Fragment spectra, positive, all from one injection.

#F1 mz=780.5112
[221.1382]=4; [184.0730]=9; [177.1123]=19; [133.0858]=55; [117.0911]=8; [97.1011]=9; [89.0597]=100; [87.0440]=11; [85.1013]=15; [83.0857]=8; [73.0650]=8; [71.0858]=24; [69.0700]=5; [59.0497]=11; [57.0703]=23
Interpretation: Best ion formula, uncertain: C36H78NO14S+. Eluted at 8.7 min.
Fragment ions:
  m/z 57.0703 C4H9+
  m/z 59.0497 C3H7O+
  m/z 69.0700 C5H9+
  m/z 71.0858 C5H11+
  m/z 73.0650 C4H9O+
  m/z 83.0857 C6H11+
  m/z 85.1013 C6H13+
  m/z 87.0440 C4H7O2+
  m/z 89.0597 C4H9O2+
  m/z 97.1011 C7H13+
  m/z 117.0911 C6H13O2+
  m/z 177.1123 C8H17O4+
  m/z 221.1382 C10H21O5+
Candidates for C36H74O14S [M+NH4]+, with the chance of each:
  CCCCCCCCCCCCCCCCOCCOCCOCCOCCOCCOCCOCCOCCOCCOCCOS(=O)(=O)O: 0.49
  something else: 0.51

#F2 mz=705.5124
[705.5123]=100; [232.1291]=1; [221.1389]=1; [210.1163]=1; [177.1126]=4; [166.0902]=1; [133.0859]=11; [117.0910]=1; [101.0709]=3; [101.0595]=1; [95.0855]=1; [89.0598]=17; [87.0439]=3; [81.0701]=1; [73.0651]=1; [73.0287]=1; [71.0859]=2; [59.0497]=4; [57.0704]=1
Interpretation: Best ion formula, uncertain: C36H74NaO11+. Another ion of the same compound would help confirm this. Eluted at 8.7 min.
Fragment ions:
  m/z 57.0704 C4H9+
  m/z 59.0497 C3H7O+
  m/z 71.0859 C5H11+
  m/z 73.0287 C3H5O2+
  m/z 73.0651 C4H9O+
  m/z 81.0701 C6H9+
  m/z 87.0439 C4H7O2+
  m/z 89.0598 C4H9O2+
  m/z 95.0855 C7H11+
  m/z 101.0595 C5H9O2+
  m/z 117.0910 C6H13O2+
  m/z 177.1126 C8H17O4+
  m/z 221.1389 C10H21O5+
  m/z 705.5123 precursor

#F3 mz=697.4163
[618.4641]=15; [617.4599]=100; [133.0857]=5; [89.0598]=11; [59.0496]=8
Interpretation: Precursor loses SO3 to 617.4599. Fragments with one fitting formula: 89.0598 C4H9O2+, 59.0496 C3H7O+. No confident formula. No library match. Eluted at 8.7 min.

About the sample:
Organism: Mus musculus
MS platform: Q Exactive
Study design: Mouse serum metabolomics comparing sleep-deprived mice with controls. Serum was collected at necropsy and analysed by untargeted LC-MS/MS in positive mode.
Sample metadata: strain: C57BL/6N; treatment: control (no sleep deprivation); health: healthy; material: serum; method: C18 reverse phase, positive mode, Q Exactive; extract: methanol-water (4:1)
Project: ONR Primary - plasma
